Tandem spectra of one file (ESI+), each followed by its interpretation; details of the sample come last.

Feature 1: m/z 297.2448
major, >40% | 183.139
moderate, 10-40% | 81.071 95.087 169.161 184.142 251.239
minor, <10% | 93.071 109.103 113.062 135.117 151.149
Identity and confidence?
Composition C18H33O3+; not identified further. This scan alone may not settle the call. Estimated probability 0.95. Retention 7.5 min.
Fragment ions: 135.117: C10H15+; 151.149: C11H19+; 183.139: C11H19O2+

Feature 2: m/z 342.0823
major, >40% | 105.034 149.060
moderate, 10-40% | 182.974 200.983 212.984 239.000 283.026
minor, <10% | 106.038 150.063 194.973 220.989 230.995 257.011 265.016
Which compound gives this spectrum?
Probably not a sample metabolite as such: calcium adduct ion, CaC17H19N2OCl+. Estimated probability 0.55. Retention 6.5 min.

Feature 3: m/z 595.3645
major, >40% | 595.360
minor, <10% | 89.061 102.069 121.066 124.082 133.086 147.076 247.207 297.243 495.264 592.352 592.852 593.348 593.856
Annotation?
By mass alone: 147.076 C5H11N2O3+, 133.086 C6H13O3+, 121.066 C8H9O+. Commonly read as 133.086 (polyethylene glycol unit), though other structures fit. Formula: undetermined. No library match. Retention 7.5 min.

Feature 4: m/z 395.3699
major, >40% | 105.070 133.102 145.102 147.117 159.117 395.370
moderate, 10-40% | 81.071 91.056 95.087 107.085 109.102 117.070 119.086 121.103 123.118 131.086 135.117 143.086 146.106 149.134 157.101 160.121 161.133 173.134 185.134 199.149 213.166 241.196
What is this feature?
Best ion formula, uncertain: C29H47+. Class: Steroids and steroid derivatives. Estimated probability 0.88. Retention 8.2 min.
Candidates, with the chance of each: Ikshusterol, CCC(CCC(C)C1CCC2C3C(O)C=C4CC(O)CCC4(C)C3CCC12C)C(C)C as [M+H-2H2O]+ (19%); Stigmast-4-ene-3,6-diol, CCC(CCC(C)C1CCC2C3CC(O)C4=CC(O)CCC4(C)C3CCC12C)C(C)C as [M+H-2H2O]+ (4%); CCC(CCC(C)C1CCC2C3C=CC4=CC=CCC4(C)C3CCC12C)C(C)C as [M+H]+ (4%); other (73%)
Fragment ions: 81.071: C6H9+; 95.087: C7H11+; 105.070: C8H9+; 107.085: C8H11+; 109.102: C8H13+; 117.070: C9H9+; 119.086: C9H11+; 131.086: C10H11+; 133.102: C10H13+; 135.117: C10H15+; 143.086: C11H11+; 145.102: C11H13+; 147.117: C11H15+; 157.101: C12H13+; 159.117: C12H15+; 161.133: C12H17+; 199.149: C15H19+; 241.196: C18H25+; 395.370: C29H47+ (precursor)

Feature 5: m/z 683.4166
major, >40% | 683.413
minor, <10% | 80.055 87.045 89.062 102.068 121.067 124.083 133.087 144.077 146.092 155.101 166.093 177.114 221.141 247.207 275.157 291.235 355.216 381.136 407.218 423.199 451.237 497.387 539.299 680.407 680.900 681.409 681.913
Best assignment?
By mass alone: 146.092 C5H12N3O2+, 133.087 C6H13O3+, 87.045 C4H7O2+. Commonly read as 133.087 (polyethylene glycol unit), though other structures fit. Formula: undetermined. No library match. Retention 7.4 min.

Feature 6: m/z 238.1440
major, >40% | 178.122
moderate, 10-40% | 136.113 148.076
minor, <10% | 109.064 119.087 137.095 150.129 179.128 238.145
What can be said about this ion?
C13H20NO3+; most likely C13H19NO3 as [M+H]+. No structure assigned. Estimated probability 0.86. Retention 5.4 min.
Fragment ions: 109.064: C7H9O+; 119.087: C9H11+; 136.113: C9H14N+; 148.076: C9H10NO+ (C4H10O2 lost); 150.129: C10H16N+ (C3H4O3 lost); 178.122: C11H16NO+ (C2H4O2 lost); 238.145: C13H20NO3+ (precursor)

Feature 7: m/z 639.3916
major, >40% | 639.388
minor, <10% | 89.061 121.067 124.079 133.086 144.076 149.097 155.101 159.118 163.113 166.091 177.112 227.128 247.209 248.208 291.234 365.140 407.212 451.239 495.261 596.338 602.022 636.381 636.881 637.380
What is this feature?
By mass alone: 159.118 C12H15+, 149.097 C10H13O+, 144.076 C5H10N3O2+, 133.086 C6H13O3+. Commonly read as 133.086 (polyethylene glycol unit), though other structures fit. Formula: undetermined. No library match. Retention 7.4 min.

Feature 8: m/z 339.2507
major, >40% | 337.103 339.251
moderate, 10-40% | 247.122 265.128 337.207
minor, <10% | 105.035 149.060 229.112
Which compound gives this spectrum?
Best ion formula, uncertain: C18H36NaO4+. This ion alone may not settle the call. Some main peaks are unassigned, so the spectrum may be mixed. Retention 6.6 min.

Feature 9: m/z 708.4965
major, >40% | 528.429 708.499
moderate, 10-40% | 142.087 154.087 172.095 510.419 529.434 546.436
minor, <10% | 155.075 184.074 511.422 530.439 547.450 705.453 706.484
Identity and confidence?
Neutral losses: C6H12O6 to 528.429. By mass alone: 142.087 C7H12NO2+. Formula: undetermined. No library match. Retention 8.1 min.

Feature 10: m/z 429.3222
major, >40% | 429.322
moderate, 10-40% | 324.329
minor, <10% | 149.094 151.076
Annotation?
Best ion formula, uncertain: C22H46NaO6+. This scan alone may not settle the call. Estimated probability 0.76. Retention 7.6 min.
Fragment ions: 151.076: C9H11O2+; 429.322: C22H46NaO6+ (precursor)

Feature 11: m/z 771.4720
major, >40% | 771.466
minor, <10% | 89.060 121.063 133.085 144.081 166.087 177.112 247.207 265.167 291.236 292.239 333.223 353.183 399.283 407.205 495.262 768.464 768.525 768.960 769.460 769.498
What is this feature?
By mass alone: 144.081 C10H10N+, 89.060 C4H9O2+. Commonly read as 89.060 (polyethylene glycol unit), though other structures fit. Formula: undetermined. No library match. Retention 7.4 min.

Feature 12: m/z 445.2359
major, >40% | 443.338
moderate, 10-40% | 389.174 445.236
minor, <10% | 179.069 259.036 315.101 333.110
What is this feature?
Best ion formula, uncertain: C20H39NaO7P+. Some main peaks are unassigned, so the spectrum may be mixed. Retention 7.9 min.

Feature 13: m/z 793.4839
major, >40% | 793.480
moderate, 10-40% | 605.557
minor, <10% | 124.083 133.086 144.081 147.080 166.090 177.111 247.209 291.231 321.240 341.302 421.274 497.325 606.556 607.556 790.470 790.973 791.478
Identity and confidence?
By mass alone: 144.081 C10H10N+, 133.086 C6H13O3+. Commonly read as 133.086 (polyethylene glycol unit), though other structures fit. Formula: undetermined. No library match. Retention 7.4 min.

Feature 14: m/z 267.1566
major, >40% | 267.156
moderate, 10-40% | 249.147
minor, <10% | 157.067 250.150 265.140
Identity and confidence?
[M+Na]+ of C13H24O4; a weak lead is Brassylic acid, O=C(O)CCCCCCCCCCCC(=O)O or something close to it. Estimated probability 0.54. Retention 3.8 min.
Candidates for C13H24O4 [M+Na]+, with the chance of each: Brassylic acid, O=C(O)CCCCCCCCCCCC(=O)O (40%); 7-Megastigmene-3,5,6,9-tetraol, CC(O)C=CC1(O)C(C)(C)CC(O)CC1(C)O (3%); other (57%)
Fragment ions: 249.147: C13H22NaO3+ (H2O lost); 267.156: C13H24NaO4+ (precursor)

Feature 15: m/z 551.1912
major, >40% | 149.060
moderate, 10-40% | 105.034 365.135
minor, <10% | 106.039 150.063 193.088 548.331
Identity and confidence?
C30H31O10+; most likely C30H30O10 as [M+H]+. No structure assigned. This scan alone may not settle the call. Estimated probability 0.76. Retention 7.2 min.
Candidates for C30H30O10 [M+H]+, with the chance of each: O=C(OCCOCCOC(=O)c1ccccc1C(=O)OCCOCCOC(=O)c1ccccc1)c1ccccc1 (in silico) (14%); other (86%)
Fragment ions: 105.034: C7H5O+; 149.060: C9H9O2+

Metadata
Source: Homo sapiens
Mass spectrometer: maXis
Study design: Untargeted LC-MS/MS metabolomics of human fecal samples extracted with methanol.
Preparation in this study: Standard methanol extraction of feces; C18 reversed-phase UHPLC; Bruker maXis Impact Q-TOF, positive mode LC-MS/MS.
This injection: material: feces; method: C18 RP-UHPLC, positive mode, maXis Impact; extract: methanol
Title: DDW fecal samples
Keywords: human, fecal
Repository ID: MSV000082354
